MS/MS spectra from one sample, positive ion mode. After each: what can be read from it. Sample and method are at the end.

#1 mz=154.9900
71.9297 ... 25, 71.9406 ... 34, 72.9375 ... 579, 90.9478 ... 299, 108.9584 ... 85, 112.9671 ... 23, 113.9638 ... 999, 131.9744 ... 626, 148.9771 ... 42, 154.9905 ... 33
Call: Reads as inorganic or metal-containing ion. RT = 7.2 min

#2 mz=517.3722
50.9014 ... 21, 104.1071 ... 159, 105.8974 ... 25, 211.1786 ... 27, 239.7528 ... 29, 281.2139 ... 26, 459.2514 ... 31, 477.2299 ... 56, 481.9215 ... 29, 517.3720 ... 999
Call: Composition C26H54NaO8+; not identified further. This ion alone may not settle the call. RT = 7.0 min

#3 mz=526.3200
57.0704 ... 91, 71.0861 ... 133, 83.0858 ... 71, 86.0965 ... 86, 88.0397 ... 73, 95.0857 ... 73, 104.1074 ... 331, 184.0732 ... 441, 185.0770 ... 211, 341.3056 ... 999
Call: Fragments with one fitting formula: 104.1074 C5H14NO+, 95.0857 C7H11+, 88.0397 C3H6NO2+, 86.0965 C5H12N+, 83.0858 C6H11+, 71.0861 C5H11+, 57.0704 C4H9+. Possible markers: 104.1074 (choline). RT = 6.7 min

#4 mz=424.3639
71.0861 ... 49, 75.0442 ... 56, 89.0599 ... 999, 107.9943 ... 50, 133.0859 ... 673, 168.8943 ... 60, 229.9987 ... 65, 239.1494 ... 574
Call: [M+NH4]+ of C22H46O6; probably Laureth-5, CCCCCCCCCCCCOCCOCCOCCOCCOCCO or a near isomer. RT = 7.1 min.
Candidates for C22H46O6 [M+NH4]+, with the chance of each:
Laureth-5, CCCCCCCCCCCCOCCOCCOCCOCCOCCO: 0.48
CCCCCCCCCCC(C)OCCOCCOCCOCCOCCO: 0.17
CCCCCCCCCC(CC)OCCOCCOCCOCCOCCO: 0.09
CCCCCCCC(CCCC)OCCOCCOCCOCCOCCO: 0.04
not listed: 0.22
Peaks:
239.1494: C10H23O6+
75.0442: C3H7O2+
71.0861: C5H11+

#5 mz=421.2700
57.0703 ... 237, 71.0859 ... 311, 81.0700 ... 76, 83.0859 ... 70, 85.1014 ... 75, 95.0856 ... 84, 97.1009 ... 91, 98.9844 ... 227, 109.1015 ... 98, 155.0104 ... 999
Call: Ion formula probably C21H42O6P+. RT = 6.9 min.
Candidates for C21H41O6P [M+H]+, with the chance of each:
CPA(18:0/0:0), CCCCCCCCCCCCCCCCCC(=O)OCC1COP(=O)(O)O1: 0.41
not listed: 0.59
Peaks:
155.0104: C3H8O5P+
109.1015: C8H13+
98.9844: H4O4P+
97.1009: C7H13+
95.0856: C7H11+
85.1014: C6H13+
83.0859: C6H11+
81.0700: C6H9+
71.0859: C5H11+
57.0703: C4H9+

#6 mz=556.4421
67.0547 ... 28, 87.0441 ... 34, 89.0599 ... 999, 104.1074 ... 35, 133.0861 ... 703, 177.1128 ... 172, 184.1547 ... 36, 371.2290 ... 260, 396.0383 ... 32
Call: [M+NH4]+ of C28H58O9; probably Octaethylene glycol monododecyl ether, CCCCCCCCCCCCOCCOCCOCCOCCOCCOCCOCCOCCO or a near isomer. RT = 7.0 min.
Candidates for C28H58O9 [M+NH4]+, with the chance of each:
Octaethylene glycol monododecyl ether, CCCCCCCCCCCCOCCOCCOCCOCCOCCOCCOCCOCCO: 0.75
not listed: 0.25
Peaks:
371.2290: C16H35O9+
177.1128: C8H17O4+
133.0861: C6H13O3+
89.0599: C4H9O2+

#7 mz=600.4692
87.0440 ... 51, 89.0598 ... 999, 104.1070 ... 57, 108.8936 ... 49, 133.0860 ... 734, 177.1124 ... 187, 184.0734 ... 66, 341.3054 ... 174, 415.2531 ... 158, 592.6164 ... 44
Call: [M+NH4]+ of C30H62O10; probably Polidocanol, CCCCCCCCCCCCOCCOCCOCCOCCOCCOCCOCCOCCOCCO or a near isomer. RT = 7.0 min.
Candidates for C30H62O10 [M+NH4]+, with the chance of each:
Polidocanol, CCCCCCCCCCCCOCCOCCOCCOCCOCCOCCOCCOCCOCCO: 0.85
not listed: 0.15
Peaks:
415.2531: C18H39O10+
177.1124: C8H17O4+
133.0860: C6H13O3+
89.0598: C4H9O2+
87.0440: C4H7O2+

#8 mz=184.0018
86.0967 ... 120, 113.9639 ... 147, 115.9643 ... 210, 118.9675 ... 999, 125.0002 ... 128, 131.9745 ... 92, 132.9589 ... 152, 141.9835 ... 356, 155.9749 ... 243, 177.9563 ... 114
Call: Reads as inorganic or metal-containing ion. RT = 7.1 min

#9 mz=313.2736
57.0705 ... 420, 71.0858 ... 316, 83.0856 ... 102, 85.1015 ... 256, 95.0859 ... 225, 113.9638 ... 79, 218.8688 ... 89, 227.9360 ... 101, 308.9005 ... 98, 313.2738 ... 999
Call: Likely the lipid MG 16:0 (C19H38O4, [M+H-H2O]+). RT = 7.0 min.
Peaks:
313.2738: C19H37O3+ precursor
95.0859: C7H11+
85.1015: C6H13+
83.0856: C6H11+
71.0858: C5H11+
57.0705: C4H9+

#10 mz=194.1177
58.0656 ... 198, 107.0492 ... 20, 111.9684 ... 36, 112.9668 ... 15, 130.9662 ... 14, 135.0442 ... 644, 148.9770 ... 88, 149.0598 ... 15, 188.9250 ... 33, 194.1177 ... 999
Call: [M]+ of C11H16NO2; best candidate, uncertain: (4-carboxyphenyl)methyl-trimethylazanium, C[N+](C)(C)Cc1ccc(C(=O)O)cc1. RT = 6.7 min.
Candidates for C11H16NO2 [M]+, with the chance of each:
(4-carboxyphenyl)methyl-trimethylazanium, C[N+](C)(C)Cc1ccc(C(=O)O)cc1: 0.57
(3-carboxyphenyl)methyl-trimethylazanium, C[N+](C)(C)Cc1cccc(C(=O)O)c1: 0.06
not listed: 0.37
Peaks:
194.1177: C11H16NO2+ precursor
135.0442: C8H7O2+
58.0656: C3H8N+

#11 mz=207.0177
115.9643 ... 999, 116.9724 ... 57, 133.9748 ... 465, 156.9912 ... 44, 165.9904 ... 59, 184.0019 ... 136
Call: Reads as inorganic or metal-containing ion. This scan alone may not settle the call. RT = 7.0 min

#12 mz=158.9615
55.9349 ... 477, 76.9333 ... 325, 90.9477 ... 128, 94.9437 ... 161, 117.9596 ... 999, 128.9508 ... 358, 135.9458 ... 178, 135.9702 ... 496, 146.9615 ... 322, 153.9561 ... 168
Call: Reads as inorganic or metal-containing ion. RT = 7.1 min

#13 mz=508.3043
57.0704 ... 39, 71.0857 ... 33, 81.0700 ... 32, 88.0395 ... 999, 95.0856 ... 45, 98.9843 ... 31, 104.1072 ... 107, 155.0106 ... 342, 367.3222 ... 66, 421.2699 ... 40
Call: Ion formula probably C24H47NO8P+. Class: Glycerophospholipids. RT = 6.9 min.
Peaks:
367.3222: C23H43O3+
155.0106: C3H8O5P+
104.1072: C5H14NO+
95.0856: C7H11+
88.0395: C3H6NO2+

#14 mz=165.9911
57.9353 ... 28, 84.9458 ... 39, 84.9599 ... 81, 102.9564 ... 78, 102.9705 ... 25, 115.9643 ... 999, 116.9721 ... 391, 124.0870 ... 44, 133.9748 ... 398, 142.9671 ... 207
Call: Reads as inorganic or metal-containing ion. RT = 6.7 min

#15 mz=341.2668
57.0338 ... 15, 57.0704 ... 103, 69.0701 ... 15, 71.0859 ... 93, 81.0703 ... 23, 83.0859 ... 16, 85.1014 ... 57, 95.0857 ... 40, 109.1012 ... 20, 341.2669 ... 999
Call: [M+Na]+ of C18H38O4; a weak lead is Triethylene Glycol Monododecyl Ether, CCCCCCCCCCCCOCCOCCOCCO or something close to it. Class: Organooxygen compounds. This ion alone may not settle the call. RT = 7.1 min.
Peaks:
341.2669: C18H38NaO4+ precursor
109.1012: C8H13+
95.0857: C7H11+
85.1014: C6H13+
83.0859: C6H11+
81.0703: C6H9+
71.0859: C5H11+
69.0701: C5H9+
57.0704: C4H9+
57.0338: C3H5O+

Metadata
Organism: Mus musculus
Instrument: Q Exactive
Study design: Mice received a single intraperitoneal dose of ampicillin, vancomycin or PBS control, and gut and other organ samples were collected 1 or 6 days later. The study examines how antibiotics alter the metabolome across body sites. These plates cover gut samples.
Extract: methanol-water (1:1)
Material: duodenum
Method: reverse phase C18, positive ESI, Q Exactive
Data set: ABX 3D Mouse Plates 1-16
